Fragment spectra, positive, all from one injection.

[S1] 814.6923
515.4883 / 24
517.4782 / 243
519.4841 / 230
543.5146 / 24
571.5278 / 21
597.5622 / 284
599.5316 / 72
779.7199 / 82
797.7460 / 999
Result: Best ion formula, uncertain: C51H92NO6+. Much of the strong signal is not assigned to this ion. Retention time: 1544 s.

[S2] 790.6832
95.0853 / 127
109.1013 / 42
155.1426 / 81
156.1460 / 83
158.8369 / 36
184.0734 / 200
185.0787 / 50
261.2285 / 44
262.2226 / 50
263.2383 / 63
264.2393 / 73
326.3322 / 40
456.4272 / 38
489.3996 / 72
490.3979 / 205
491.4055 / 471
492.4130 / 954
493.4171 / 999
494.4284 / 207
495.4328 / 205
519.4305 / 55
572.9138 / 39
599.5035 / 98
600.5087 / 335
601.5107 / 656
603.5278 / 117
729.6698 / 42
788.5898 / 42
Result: Best ion formula, uncertain: C49H90NO6+. What was isolated is the M+2 isotope of that ion. Retention time: 1539 s.

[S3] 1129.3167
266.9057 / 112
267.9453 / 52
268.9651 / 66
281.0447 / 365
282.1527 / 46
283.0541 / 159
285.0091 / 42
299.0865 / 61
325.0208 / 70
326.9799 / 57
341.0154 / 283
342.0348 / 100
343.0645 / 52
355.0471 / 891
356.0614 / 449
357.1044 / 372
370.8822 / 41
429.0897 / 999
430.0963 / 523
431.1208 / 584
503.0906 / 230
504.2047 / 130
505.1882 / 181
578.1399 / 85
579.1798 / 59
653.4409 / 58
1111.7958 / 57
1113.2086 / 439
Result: Reads as siloxane background ion. This scan alone may not settle the call. Retention time: 1539 s.

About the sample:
Source: Homo sapiens
Mass spectrometer: LTQ Velos ETD
Method: LC-MS/MS lipidomics positive mode
Clinical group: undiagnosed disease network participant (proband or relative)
Material: blood plasma
Project: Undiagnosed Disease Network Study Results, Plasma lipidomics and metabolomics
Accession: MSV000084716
